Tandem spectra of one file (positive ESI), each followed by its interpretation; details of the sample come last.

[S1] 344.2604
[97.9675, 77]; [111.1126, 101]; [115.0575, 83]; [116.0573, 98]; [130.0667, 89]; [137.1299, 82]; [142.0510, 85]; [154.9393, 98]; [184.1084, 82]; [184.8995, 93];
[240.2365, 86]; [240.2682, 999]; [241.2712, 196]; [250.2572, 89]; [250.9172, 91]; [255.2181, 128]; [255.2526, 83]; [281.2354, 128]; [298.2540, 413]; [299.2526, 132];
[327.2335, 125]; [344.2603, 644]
Ion C19H38NO2S+, likely [M+H]+ of C19H37NO2S; structure open. Likely class: Carboxylic acids and derivatives. A better scan would help confirm this. Estimated probability 0.89. RT = 570 s.
Peak formulas, by exact mass: 344.2603 = precursor; 327.2335 = C19H35O2S+; 298.2540 = C18H36NS+; 240.2682 = C16H34N+; 115.0575 = C6H11S+
Possible structures for C19H37NO2S [M+H]+ (probability): 17% CCCCCCCCCCCCCCCC1NC(C(=O)O)CS1 (in silico); 83% not listed

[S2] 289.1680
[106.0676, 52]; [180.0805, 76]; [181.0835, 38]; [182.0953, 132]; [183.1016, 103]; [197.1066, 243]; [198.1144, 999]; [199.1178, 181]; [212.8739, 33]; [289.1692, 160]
Tentatively DTPD, Cc1ccccc1Nc1ccc(Nc2ccccc2C)cc1 (C20H20N2, [M+H]+). Likely class: Benzene and substituted derivatives. Estimated probability 0.66. RT = 591 s.
Peak formulas, by exact mass: 289.1692 = precursor; 197.1066 = C13H13N2+; 182.0953 = C13H12N+; 180.0805 = C13H10N+
Possible structures for C20H20N2 [M+H]+ (probability): 66% DTPD, Cc1ccccc1Nc1ccc(Nc2ccccc2C)cc1; 8% 1-N,4-N-bis(4-methylphenyl)benzene-1,4-diamine, Cc1ccc(Nc2ccc(Nc3ccc(C)cc3)cc2)cc1; 3% 1-N,4-N-bis(3-methylphenyl)benzene-1,4-diamine, Cc1cccc(Nc2ccc(Nc3cccc(C)c3)cc2)c1; 23% not listed

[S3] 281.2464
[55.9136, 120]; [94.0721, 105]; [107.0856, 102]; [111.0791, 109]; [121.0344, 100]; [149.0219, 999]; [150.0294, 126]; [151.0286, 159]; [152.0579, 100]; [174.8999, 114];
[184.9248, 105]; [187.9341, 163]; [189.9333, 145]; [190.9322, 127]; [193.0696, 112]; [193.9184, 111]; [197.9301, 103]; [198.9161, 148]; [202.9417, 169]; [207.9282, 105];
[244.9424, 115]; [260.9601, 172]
Tentative composition C18H33O2+. A better scan would help confirm this. Much of the strong signal is not assigned to this ion. RT = 603 s

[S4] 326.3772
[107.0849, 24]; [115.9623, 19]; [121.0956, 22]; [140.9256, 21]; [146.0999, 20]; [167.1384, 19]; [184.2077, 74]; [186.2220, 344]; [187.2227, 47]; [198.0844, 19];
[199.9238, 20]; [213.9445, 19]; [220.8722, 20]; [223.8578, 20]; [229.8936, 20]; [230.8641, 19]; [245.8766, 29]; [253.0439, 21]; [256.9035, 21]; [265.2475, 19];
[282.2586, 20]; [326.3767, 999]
Tentatively Didecyl-dimethylammonium, CCCCCCCCCC[N+](C)(C)CCCCCCCCCC or a related isomer (C22H48N, [M]+). Likely class: Organonitrogen compounds. Estimated probability 0.58. RT = 607 s.
Peak formulas, by exact mass: 326.3767 = precursor; 186.2220 = C12H28N+; 184.2077 = C12H26N+
Possible structures for C22H48N [M]+ (probability): 58% Didecyl-dimethylammonium, CCCCCCCCCC[N+](C)(C)CCCCCCCCCC; 42% not listed

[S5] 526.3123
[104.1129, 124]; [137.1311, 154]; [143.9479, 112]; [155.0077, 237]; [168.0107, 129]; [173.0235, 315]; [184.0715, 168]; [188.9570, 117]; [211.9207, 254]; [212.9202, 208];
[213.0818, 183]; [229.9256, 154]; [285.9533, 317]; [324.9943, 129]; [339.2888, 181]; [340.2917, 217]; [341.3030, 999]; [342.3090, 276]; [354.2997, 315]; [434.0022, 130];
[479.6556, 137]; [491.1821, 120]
Tentatively the lipid LPS 18:0 (C24H48NO9P, [M+H]+). Estimated probability 0.58. RT = 608 s.
Peak formulas, by exact mass: 354.2997 = C21H40NO3+; 341.3030 = C21H41O3+; 339.2888 = C21H39O3+; 184.0715 = C5H15NO4P+; 137.1311 = C10H17+

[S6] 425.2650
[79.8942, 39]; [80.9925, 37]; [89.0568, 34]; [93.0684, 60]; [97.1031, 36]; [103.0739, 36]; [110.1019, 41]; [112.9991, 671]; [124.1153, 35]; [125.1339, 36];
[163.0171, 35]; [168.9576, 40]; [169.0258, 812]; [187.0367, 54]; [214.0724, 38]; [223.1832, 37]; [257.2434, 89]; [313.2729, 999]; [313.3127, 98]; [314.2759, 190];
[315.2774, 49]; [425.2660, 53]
Tentatively CCCCCCCCCCCCCCCC(=O)OCC(O)COP(=O)(O)OC or a related isomer (C20H41O7P, [M+H]+). Likely class: Glycerophospholipids. Estimated probability 0.58. RT = 609 s.
Peak formulas, by exact mass: 425.2660 = precursor; 313.2729 = C19H37O3+; 169.0258 = C4H10O5P+; 112.9991 = CH6O4P+; 93.0684 = C7H9+
Possible structures for C20H41O7P [M+H]+ (probability): 58% CCCCCCCCCCCCCCCC(=O)OCC(O)COP(=O)(O)OC; 5% CCCCCCCCCCCCCCCC(=O)OC(CO)COP(=O)(O)OC (in silico); 37% not listed

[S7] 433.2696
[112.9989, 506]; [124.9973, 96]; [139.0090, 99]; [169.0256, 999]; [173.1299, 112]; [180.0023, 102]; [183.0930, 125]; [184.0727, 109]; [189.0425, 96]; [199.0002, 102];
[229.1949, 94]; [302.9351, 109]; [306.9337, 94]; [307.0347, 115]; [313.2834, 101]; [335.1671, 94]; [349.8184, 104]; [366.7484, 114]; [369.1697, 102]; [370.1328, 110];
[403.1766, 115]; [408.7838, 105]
Tentative composition C22H42O6P+. Estimated probability 0.52. RT = 614 s.
Peak formulas, by exact mass: 229.1949 = C17H25+; 169.0256 = C4H10O5P+; 112.9989 = CH6O4P+
Possible structures for C22H41O6P [M+H]+ (probability): 15% CCCCCCCCC=CCCCCCCCC(=O)OCC1COP(=O)(OC)O1; 85% not listed

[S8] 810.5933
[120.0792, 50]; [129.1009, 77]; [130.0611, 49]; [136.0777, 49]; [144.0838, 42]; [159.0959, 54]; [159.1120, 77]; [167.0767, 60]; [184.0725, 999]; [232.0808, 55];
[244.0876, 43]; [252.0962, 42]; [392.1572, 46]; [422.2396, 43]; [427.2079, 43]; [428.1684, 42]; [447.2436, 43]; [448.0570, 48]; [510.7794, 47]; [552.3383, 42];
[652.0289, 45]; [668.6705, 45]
Probably PC 38:4, C46H84NO8P, as [M+H]+. Estimated probability 0.76. RT = 614 s.
Peak formulas, by exact mass: 552.3383 = C30H51NO6P+; 184.0725 = C5H15NO4P+

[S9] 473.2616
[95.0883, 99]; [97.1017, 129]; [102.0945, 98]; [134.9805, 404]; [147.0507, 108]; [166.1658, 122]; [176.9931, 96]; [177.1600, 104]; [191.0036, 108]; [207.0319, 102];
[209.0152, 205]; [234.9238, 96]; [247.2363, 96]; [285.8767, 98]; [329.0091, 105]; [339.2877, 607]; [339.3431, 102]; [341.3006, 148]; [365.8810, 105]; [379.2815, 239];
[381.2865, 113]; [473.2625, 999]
Tentative composition C22H43NaO7P+. Estimated probability 0.72. RT = 617 s.
Peak formulas, by exact mass: 473.2625 = precursor; 379.2815 = C21H40NaO4+; 341.3006 = C21H41O3+; 134.9805 = CH5NaO4P+; 97.1017 = C7H13+
Possible structures for C22H43O7P [M+Na]+ (probability): 34% CCCCCCCCC=CCCCCCCCC(=O)OCC(O)COP(=O)(O)OC; 22% (2-methoxy-3-phosphonooxypropyl) (Z)-octadec-9-enoate, CCCCCCCCC=CCCCCCCCC(=O)OCC(COP(=O)(O)O)OC; 10% CCCCCCCCC=CCCCCCCCC(=O)OCC(O)COCP(=O)(O)O; 34% not listed

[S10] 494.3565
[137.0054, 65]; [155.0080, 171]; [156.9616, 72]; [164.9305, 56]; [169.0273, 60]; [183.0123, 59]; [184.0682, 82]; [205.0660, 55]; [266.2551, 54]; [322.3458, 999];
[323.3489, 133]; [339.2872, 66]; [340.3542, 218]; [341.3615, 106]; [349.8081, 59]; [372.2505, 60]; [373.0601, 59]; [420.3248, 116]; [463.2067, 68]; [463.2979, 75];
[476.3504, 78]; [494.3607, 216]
Tentative composition C25H53NO6P+. Estimated probability 0.80. RT = 618 s.
Peak formulas, by exact mass: 494.3607 = precursor; 476.3504 = C25H51NO5P+; 420.3248 = C22H47NO4P+; 372.2505 = C16H39NO6P+; 340.3542 = C22H46NO+; 339.2872 = C21H39O3+; 322.3458 = C22H44N+

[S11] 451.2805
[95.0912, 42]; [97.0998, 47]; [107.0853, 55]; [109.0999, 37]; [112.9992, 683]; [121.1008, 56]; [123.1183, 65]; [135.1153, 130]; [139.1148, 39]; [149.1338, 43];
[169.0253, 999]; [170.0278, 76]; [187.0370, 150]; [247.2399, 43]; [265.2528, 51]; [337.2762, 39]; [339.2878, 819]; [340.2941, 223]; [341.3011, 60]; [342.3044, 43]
Tentatively CCCCCCCCC=CCCCCCCCC(=O)OCC(O)COP(=O)(O)OC or a related isomer (C22H43O7P, [M+H]+). Likely class: Glycerophospholipids. Estimated probability 0.51. RT = 622 s.
Peak formulas, by exact mass: 341.3011 = C21H41O3+; 339.2878 = C21H39O3+; 265.2528 = C18H33O+; 247.2399 = C18H31+; 169.0253 = C4H10O5P+; 149.1338 = C11H17+; 135.1153 = C10H15+; 123.1183 = C9H15+; 121.1008 = C9H13+; 112.9992 = CH6O4P+; 107.0853 = C8H11+; 97.0998 = C7H13+
Possible structures for C22H43O7P [M+H]+ (probability): 51% CCCCCCCCC=CCCCCCCCC(=O)OCC(O)COP(=O)(O)OC; 8% CCCCCCCCC=CCCCCCCCC(=O)OC(CO)COP(=O)(O)OC; 41% not listed

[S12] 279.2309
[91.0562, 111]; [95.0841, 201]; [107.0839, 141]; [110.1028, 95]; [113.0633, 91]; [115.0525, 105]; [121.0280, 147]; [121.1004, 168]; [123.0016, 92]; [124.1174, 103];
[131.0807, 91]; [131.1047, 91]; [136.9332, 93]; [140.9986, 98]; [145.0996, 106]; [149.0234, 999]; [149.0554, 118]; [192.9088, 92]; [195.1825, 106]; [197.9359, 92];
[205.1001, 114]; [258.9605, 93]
The ion is C18H31O2+. A better scan would help confirm this. Much of the strong signal is not assigned to this ion. RT = 624 s

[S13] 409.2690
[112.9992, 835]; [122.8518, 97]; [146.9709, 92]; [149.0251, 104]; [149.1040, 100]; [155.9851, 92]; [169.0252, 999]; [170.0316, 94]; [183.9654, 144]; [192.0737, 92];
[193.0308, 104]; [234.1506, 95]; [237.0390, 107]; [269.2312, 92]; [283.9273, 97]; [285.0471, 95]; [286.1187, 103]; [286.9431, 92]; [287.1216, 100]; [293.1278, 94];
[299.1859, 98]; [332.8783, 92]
Formula candidates: C22H37N2O5+ (54% of fragment height). RT = 648 s

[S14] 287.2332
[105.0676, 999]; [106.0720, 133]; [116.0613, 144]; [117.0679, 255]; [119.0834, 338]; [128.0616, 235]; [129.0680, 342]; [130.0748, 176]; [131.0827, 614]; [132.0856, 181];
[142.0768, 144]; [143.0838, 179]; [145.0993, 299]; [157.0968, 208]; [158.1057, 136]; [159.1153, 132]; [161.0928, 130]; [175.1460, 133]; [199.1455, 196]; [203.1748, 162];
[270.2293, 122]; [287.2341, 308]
The ion is C20H31O+. Much of the strong signal is not assigned to this ion. RT = 654 s

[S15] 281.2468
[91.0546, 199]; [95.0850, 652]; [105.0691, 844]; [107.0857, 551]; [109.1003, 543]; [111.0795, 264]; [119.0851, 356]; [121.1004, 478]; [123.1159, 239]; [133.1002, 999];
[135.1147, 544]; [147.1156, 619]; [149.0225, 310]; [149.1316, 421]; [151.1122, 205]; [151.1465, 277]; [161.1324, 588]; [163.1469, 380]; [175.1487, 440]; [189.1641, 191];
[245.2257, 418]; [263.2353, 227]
The ion is C18H33O2+. A better scan would help confirm this. Estimated probability 0.98. RT = 656 s.
Peak formulas, by exact mass: 263.2353 = C18H31O+; 245.2257 = C18H29+; 163.1469 = C12H19+; 151.1465 = C11H19+; 151.1122 = C10H15O+; 149.1316 = C11H17+; 147.1156 = C11H15+; 133.1002 = C10H13+; 123.1159 = C9H15+; 121.1004 = C9H13+; 119.0851 = C9H11+; 111.0795 = C7H11O+; 109.1003 = C8H13+; 107.0857 = C8H11+; 105.0691 = C8H9+; 95.0850 = C7H11+; 91.0546 = C7H7+

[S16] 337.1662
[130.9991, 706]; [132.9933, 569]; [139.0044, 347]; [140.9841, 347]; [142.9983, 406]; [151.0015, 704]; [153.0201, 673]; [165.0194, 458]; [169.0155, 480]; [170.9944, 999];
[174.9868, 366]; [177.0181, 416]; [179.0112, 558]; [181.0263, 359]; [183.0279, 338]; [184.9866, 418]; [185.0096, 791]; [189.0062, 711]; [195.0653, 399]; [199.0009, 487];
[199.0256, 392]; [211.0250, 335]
Reads as metal adduct ion. A better scan would help confirm this. Estimated probability 0.69. RT = 657 s

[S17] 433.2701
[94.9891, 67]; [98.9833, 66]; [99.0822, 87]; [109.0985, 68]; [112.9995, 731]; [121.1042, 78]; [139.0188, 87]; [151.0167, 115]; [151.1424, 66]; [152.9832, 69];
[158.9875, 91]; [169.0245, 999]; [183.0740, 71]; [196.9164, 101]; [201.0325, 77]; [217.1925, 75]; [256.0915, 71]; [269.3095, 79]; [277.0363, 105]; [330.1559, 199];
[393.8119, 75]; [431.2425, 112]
Tentative composition C22H42O6P+. Estimated probability 0.53. RT = 658 s.
Peak formulas, by exact mass: 217.1925 = C16H25+; 169.0245 = C4H10O5P+; 112.9995 = CH6O4P+; 99.0822 = C6H11O+; 98.9833 = H4O4P+; 94.9891 = CH4O3P+
Possible structures for C22H41O6P [M+H]+ (probability): 7% CCCCCCCCC=CCCCCCCCC(=O)OCC1COP(=O)(OC)O1; 4% CCCCCCCCC=CCCCCCCCC(=O)OC1COP(=O)(O)CC1O; 3% CCCCCCCCC=CCCCCCCCC(=O)OC1CP(=O)(O)OCC1O; 86% not listed

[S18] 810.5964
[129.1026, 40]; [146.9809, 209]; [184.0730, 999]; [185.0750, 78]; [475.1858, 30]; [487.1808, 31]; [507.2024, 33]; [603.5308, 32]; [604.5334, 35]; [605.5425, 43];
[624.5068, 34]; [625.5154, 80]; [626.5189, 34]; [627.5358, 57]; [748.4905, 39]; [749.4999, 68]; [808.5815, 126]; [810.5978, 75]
Ion C46H85NO8P+, likely [M+H]+ of C46H84NO8P; structure open. Likely class: Glycerophospholipids. Estimated probability 0.90. RT = 658 s.
Peak formulas, by exact mass: 810.5978 = precursor; 627.5358 = C41H71O4+; 184.0730 = C5H15NO4P+

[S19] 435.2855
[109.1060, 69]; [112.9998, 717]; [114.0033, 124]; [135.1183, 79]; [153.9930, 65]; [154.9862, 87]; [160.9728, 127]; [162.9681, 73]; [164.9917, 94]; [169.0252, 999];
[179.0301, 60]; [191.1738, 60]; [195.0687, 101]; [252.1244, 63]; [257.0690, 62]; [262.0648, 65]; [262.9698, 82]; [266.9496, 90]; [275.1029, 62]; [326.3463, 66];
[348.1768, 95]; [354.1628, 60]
Ion C22H44O6P+, likely [M+H]+ of C22H43O6P; structure open. A better scan would help confirm this. Estimated probability 0.88. RT = 658 s.
Peak formulas, by exact mass: 169.0252 = C4H10O5P+; 135.1183 = C10H15+; 112.9998 = CH6O4P+
Possible structures for C22H43O6P [M+H]+ (probability): 12% CCCCCCCCC=CCCCCCCC=COCC(O)COP(=O)(O)OC (in silico); 88% not listed

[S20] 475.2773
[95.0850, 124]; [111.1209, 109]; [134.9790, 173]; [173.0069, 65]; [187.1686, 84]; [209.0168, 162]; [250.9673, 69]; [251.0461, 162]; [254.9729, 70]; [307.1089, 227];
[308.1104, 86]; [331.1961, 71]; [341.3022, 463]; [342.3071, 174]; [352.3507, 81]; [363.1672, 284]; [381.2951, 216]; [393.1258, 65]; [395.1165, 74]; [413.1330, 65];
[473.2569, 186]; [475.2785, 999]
The ion is C22H45NaO7P+. A better scan would help confirm this. RT = 674 s

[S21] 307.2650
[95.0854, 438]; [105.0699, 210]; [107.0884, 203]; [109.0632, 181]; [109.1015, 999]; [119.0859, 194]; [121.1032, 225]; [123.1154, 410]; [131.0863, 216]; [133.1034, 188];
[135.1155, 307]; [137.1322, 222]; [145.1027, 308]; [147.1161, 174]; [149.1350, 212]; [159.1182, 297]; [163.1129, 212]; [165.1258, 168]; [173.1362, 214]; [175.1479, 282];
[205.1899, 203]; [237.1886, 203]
Tentative composition C20H35O2+. Estimated probability 0.86. RT = 675 s.
Peak formulas, by exact mass: 175.1479 = C13H19+; 165.1258 = C11H17O+; 163.1129 = C11H15O+; 159.1182 = C12H15+; 147.1161 = C11H15+; 145.1027 = C11H13+; 137.1322 = C10H17+; 135.1155 = C10H15+; 131.0863 = C10H11+; 123.1154 = C9H15+; 119.0859 = C9H11+; 109.1015 = C8H13+; 109.0632 = C7H9O+; 105.0699 = C8H9+; 95.0854 = C7H11+

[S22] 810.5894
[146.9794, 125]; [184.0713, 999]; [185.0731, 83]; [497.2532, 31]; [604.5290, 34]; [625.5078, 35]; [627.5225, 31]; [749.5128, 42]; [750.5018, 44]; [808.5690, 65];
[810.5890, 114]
Ion C46H85NO8P+, likely [M+H]+ of C46H84NO8P; structure open. A better scan would help confirm this. Estimated probability 0.74. RT = 679 s.
Peak formulas, by exact mass: 184.0713 = C5H15NO4P+

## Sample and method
Sample origin: Homo sapiens
Acquired on: maXis
Run details: material: gastrointestinal mucosal biopsy or stool; method: aqueous extract, maXis
Study: Human dataset
